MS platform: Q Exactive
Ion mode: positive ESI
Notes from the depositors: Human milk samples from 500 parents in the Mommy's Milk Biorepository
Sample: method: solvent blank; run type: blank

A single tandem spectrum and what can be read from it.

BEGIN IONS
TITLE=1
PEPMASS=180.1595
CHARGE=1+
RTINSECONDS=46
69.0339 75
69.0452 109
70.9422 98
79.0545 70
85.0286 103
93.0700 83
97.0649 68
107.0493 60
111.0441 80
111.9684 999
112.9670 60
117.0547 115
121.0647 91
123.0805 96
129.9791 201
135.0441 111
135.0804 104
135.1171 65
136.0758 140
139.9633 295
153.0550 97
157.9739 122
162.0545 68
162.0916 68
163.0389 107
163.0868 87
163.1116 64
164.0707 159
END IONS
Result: No confident match or formula.
